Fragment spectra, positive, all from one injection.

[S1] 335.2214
69.070 = 68 = C5H9+
81.070 = 79 = C6H9+
91.054 = 47 = C7H7+
93.070 = 55 = C7H9+
95.086 = 100 = C7H11+
105.070 = 48 = C8H9+
107.087 = 74 = C8H11+
109.101 = 71 = C8H13+
119.087 = 65
121.101 = 70 = C9H13+
123.117 = 42 = C9H15+
131.087 = 40
133.101 = 58 = C10H13+
135.117 = 41 = C10H15+
145.103 = 50
147.117 = 56 = C11H15+ loss of C9H16O4
159.119 = 37
161.096 = 43 = C11H13O+ loss of C9H18O3
173.135 = 41
185.132 = 45 = C14H17+ loss of C6H14O4
209.133 = 38
261.188 = 46
Call: Ion C20H31O4+, likely [M+H]+ of C20H30O4; structure open. A better scan would help confirm this. Estimated probability 0.77. Eluted at 4.2 min.

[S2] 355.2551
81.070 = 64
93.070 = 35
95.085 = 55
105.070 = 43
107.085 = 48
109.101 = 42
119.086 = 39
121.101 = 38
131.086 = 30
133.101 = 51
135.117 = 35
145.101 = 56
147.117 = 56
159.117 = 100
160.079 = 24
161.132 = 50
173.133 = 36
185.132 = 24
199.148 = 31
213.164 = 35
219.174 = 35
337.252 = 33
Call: Fragments with one fitting formula: 147.117 C11H15+, 145.101 C11H13+, 135.117 C10H15+, 133.101 C10H13+, 131.086 C10H11+, 121.101 C9H13+, 119.086 C9H11+, 109.101 C8H13+, 107.085 C8H11+, 105.070 C8H9+, 95.085 C7H11+, 93.070 C7H9+, 81.070 C6H9+. Formula: undetermined. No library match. Eluted at 4.1 min.

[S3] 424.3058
81.070 = 9 = C6H9+
95.085 = 13 = C7H11+
107.086 = 11 = C8H11+
119.086 = 9 = C9H11+
121.101 = 9 = C9H13+
133.101 = 10 = C10H13+
145.101 = 11 = C11H13+
147.117 = 12 = C11H15+
159.117 = 17 = C12H15+
161.132 = 9 = C12H17+
173.133 = 9 = C13H17+
229.159 = 9 = C16H21O+ loss of C8H21NO4
335.236 = 17 = C24H31O+ loss of H11NO4
353.247 = 54 = C24H33O2+ loss of H9NO3
354.251 = 17
355.263 = 25
371.258 = 100 = C24H35O3+ loss of 2 H2O + NH3
372.261 = 30
373.273 = 15
389.269 = 24 = C24H37O4+ loss of H2O + NH3
390.272 = 9
407.282 = 10 = C24H39O5+ loss of NH3
Call: [M+NH4]+ of C24H38O5; probably 3-Dehydrocholic acid, CC(CCC(=O)O)C1CCC2C3C(O)CC4CC(=O)CCC4(C)C3CC(O)C12C or a near isomer. Likely class: Steroids and steroid derivatives. Estimated probability 0.83. Eluted at 4.1 min.
Structure candidates for C24H38O5 [M+NH4]+, most likely first: 3-Dehydrocholic acid, CC(CCC(=O)O)C1CCC2C3C(O)CC4CC(=O)CCC4(C)C3CC(O)C12C, p=0.37; none of these, p=0.63

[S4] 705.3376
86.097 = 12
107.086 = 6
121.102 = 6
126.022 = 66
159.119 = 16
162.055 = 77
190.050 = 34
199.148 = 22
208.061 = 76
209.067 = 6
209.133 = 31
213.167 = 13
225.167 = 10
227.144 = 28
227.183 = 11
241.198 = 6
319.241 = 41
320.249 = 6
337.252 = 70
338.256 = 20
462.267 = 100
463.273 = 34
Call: Fragments with one fitting formula: 121.102 C9H13+, 107.086 C8H11+, 86.097 C5H12N+. Formula: undetermined. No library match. Eluted at 4.2 min.

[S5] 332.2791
67.055 = 36 = C5H7+
69.070 = 21 = C5H9+
81.070 = 73 = C6H9+
93.070 = 26 = C7H9+
95.086 = 76 = C7H11+
105.070 = 21 = C8H9+
107.086 = 37 = C8H11+
109.101 = 56 = C8H13+
119.086 = 18 = C9H11+
121.101 = 39 = C9H13+
123.117 = 30 = C9H15+
131.086 = 19 = C10H11+
133.102 = 27 = C10H13+ loss of C8H25NO4
135.117 = 31 = C10H15+ loss of C8H23NO4
147.081 = 65 = C10H11O+ loss of C8H27NO3
147.117 = 26 = C11H15+ loss of C7H23NO4
149.133 = 17 = C11H17+ loss of C7H21NO4
269.194 = 23
279.232 = 72 = C18H31O2+ loss of 2 H2O + NH3
287.200 = 43
315.195 = 100
316.197 = 21
Call: Ion formula probably C18H38NO4+. Estimated probability 0.56. Eluted at 4.1 min.

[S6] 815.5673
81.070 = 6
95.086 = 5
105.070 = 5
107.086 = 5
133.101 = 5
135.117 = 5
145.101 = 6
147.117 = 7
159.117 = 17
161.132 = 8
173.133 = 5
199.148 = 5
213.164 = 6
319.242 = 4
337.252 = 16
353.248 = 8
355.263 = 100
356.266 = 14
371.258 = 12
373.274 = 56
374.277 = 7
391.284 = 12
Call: Fragments with one fitting formula: 161.132 C12H17+, 159.117 C12H15+, 147.117 C11H15+, 145.101 C11H13+, 105.070 C8H9+, 95.086 C7H11+, 81.070 C6H9+. Formula: undetermined. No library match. Eluted at 4.2 min.

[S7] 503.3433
81.070 = 42 = C6H9+
95.085 = 83 = C7H11+
105.070 = 48 = C8H9+
107.086 = 68 = C8H11+
109.101 = 55 = C8H13+
119.086 = 87 = C9H11+
121.101 = 66 = C9H13+
131.086 = 46 = C10H11+
133.101 = 68 = C10H13+
135.117 = 47 = C10H15+
145.101 = 85 = C11H13+
147.117 = 69 = C11H15+
157.101 = 54 = C12H13+
159.117 = 81 = C12H15+
161.132 = 54 = C12H17+
171.117 = 50 = C13H15+
173.133 = 100 = C13H17+
175.148 = 91 = C13H19+
185.133 = 54 = C14H17+
187.148 = 87 = C14H19+
201.164 = 45 = C15H21+
221.153 = 53 = C14H21O2+
Call: Ion formula probably C29H47N2O5+. Another ion of the same compound would help confirm this. Estimated probability 0.68. Eluted at 4.1 min.

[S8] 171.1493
55.055 = 12 = C4H7+ loss of C5H12N2O
67.055 = 6 = C5H7+ loss of C4H12N2O
69.070 = 10 = C5H9+ loss of C4H10N2O
72.045 = 67 = C3H6NO+ loss of C6H13N
79.055 = 3
81.070 = 8 = C6H9+ loss of C3H10N2O
83.086 = 24 = C6H11+ loss of C3H8N2O
89.071 = 100 = C3H9N2O+ loss of C6H10
90.075 = 3
95.086 = 3
97.065 = 3
97.102 = 5 = C7H13+ loss of C2H6N2O
100.113 = 3
109.102 = 5 = C8H13+ loss of CH6N2O
111.118 = 3
122.019 = 19
126.093 = 6
131.087 = 3
132.004 = 8
148.978 = 10
150.014 = 28
171.149 = 98 = C9H19N2O+ (precursor)
Call: [M+H]+ of C9H18N2O; best candidate, uncertain: 3-Cyclohexyl-1,1-dimethylurea, CN(C)C(=O)NC1CCCCC1. Estimated probability 0.62. Eluted at 4.1 min.
Structure candidates for C9H18N2O [M+H]+, most likely first: 3-Cyclohexyl-1,1-dimethylurea, CN(C)C(=O)NC1CCCCC1, p=0.62; none of these, p=0.38

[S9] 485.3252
81.070 = 54 = C6H9+
93.070 = 44 = C7H9+
95.086 = 96 = C7H11+
105.070 = 42 = C8H9+
107.086 = 72 = C8H11+
109.101 = 67 = C8H13+
119.086 = 81 = C9H11+
121.101 = 69 = C9H13+
133.101 = 70 = C10H13+
145.101 = 81 = C11H13+
147.117 = 66 = C11H15+
149.133 = 44 = C11H17+
157.101 = 59 = C12H13+
159.117 = 85 = C12H15+
161.132 = 64 = C12H17+
171.117 = 47 = C13H15+
173.133 = 100 = C13H17+
175.148 = 71 = C13H19+
185.133 = 69 = C14H17+
187.148 = 86 = C14H19+
199.148 = 64 = C15H19+
201.164 = 49 = C15H21+
Call: Ion C30H45O5+, likely [M+H]+ of C30H44O5; structure open. Estimated probability 0.84. Eluted at 4.1 min.

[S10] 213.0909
79.054 = 2
81.070 = 2
83.086 = 2
88.076 = 3
91.054 = 10 = C7H7+ loss of C7H6O2
95.085 = 2
103.054 = 7 = C8H7+ loss of C6H6O2
107.049 = 43 = C7H7O+ loss of C7H6O
108.052 = 3
109.029 = 3
121.028 = 8 = C7H5O2+ loss of C7H8
129.070 = 2
135.044 = 100 = C8H7O2+ loss of C6H6
136.048 = 11
143.086 = 2
167.086 = 9 = C13H11+ loss of CH2O2
177.070 = 3
195.081 = 4 = C14H11O+ loss of H2O
213.091 = 85 = C14H13O2+ (precursor)
Call: [M+H]+ of C14H12O2; best candidate, uncertain: Pinosylvin, Oc1cc(O)cc(C=Cc2ccccc2)c1. Likely class: Stilbenes. Estimated probability 0.62. Eluted at 4.2 min.
Structure candidates for C14H12O2 [M+H]+, most likely first: Pinosylvin, Oc1cc(O)cc(C=Cc2ccccc2)c1, p=0.62; 2-phenyl-2,3-dihydro-1-benzofuran-4-ol, Oc1cccc2c1CC(c1ccccc1)O2, p=0.04; none of these, p=0.34

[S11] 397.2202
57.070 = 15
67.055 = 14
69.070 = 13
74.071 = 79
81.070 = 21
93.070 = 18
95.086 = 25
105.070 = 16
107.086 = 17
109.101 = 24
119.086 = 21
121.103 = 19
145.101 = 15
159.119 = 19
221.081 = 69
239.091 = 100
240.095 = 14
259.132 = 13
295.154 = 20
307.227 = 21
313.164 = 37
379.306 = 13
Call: Fragments with one fitting formula: 145.101 C11H13+, 119.086 C9H11+, 109.101 C8H13+, 107.086 C8H11+, 105.070 C8H9+, 95.086 C7H11+, 93.070 C7H9+, 81.070 C6H9+, 74.071 C2H8N3+, 69.070 C5H9+, 67.055 C5H7+, 57.070 C4H9+. Formula: undetermined. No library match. Eluted at 4.2 min.

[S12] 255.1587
57.070 = 9 = C4H9+ loss of C10H14O4
81.070 = 4
95.085 = 8 = C7H11+ loss of C7H12O4
107.085 = 4
109.101 = 21 = C8H13+ loss of C6H10O4
119.086 = 3
123.081 = 4
125.096 = 6 = C8H13O+ loss of C6H10O3
135.081 = 3
137.096 = 7 = C9H13O+ loss of C5H10O3
139.076 = 14 = C8H11O2+ loss of C6H12O2
147.119 = 4
149.132 = 12 = C11H17+ loss of C3H6O4
151.148 = 12 = C11H19+ loss of C3H4O4
167.143 = 9 = C11H19O+ loss of C3H4O3
175.148 = 9 = C13H19+ loss of CH4O4
191.143 = 5 = C13H19O+ loss of CH2O2 + H2O
193.159 = 8 = C13H21O+ loss of CH2O3
195.138 = 100 = C12H19O2+ loss of C2H4O2
196.142 = 16
221.153 = 5
255.159 = 8 = C14H23O4+ (precursor)
Call: Ion C14H23O4+, likely [M+H]+ of C14H22O4; structure open. Estimated probability 0.89. Eluted at 4.3 min.

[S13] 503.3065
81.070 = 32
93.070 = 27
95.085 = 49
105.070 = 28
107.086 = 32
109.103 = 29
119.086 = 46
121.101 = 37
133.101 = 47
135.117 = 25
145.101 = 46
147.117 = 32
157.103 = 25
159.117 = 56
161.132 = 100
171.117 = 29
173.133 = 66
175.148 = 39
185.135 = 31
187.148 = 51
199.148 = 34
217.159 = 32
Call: Fragments with one fitting formula: 173.133 C13H17+, 161.132 C12H17+, 159.117 C12H15+, 147.117 C11H15+, 145.101 C11H13+, 135.117 C10H15+, 133.101 C10H13+, 121.101 C9H13+, 119.086 C9H11+, 109.103 C8H13+, 107.086 C8H11+, 105.070 C8H9+, 95.085 C7H11+, 93.070 C7H9+, 81.070 C6H9+. Tentative formulas, best first: C22H47O12+ 0.32. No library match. Eluted at 4.2 min.

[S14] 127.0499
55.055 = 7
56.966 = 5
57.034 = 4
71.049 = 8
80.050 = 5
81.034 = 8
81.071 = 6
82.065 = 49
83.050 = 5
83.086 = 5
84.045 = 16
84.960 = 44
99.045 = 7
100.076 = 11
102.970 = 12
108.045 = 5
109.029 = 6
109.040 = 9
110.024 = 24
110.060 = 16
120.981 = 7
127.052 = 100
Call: Losses from the precursor: NH3 to 110.024, H2O to 109.040, HNCO to 84.045. Fragments with one fitting formula: 110.024 C5H4NO2+, 99.045 C5H7O2+, 84.045 C4H6NO+, 83.050 C5H7O+, 80.050 C5H6N+, 57.034 C3H5O+, 55.055 C4H7+. Commonly read as 84.045 (glutamate or glutamine fragment), though other structures fit. Formula: undetermined. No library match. Eluted at 4.1 min.

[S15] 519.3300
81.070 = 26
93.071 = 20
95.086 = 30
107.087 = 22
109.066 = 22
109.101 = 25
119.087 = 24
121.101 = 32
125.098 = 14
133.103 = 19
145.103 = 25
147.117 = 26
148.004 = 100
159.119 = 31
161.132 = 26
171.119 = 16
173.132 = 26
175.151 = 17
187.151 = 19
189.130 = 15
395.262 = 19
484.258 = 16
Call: Ion formula probably C30H47O7+. A better scan would help confirm this. Much of the strong signal is not assigned to this ion. Eluted at 4.3 min.

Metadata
Organism: Mus musculus
MS platform: Q-Exactive
Preparation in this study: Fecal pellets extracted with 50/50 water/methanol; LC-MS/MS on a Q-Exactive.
Time: collection 1
Genotype: LDLR knockout
Extract: 50/50 water/methanol
Setting: On counter
Treatment: room air control
Material: feces
Dose: 4 weeks
Latitude and longitude as deposited: 32.84 N, 117.26 W
Cage: 11
Medium: high-fat diet
Study: Mouse Fecal Metabolites
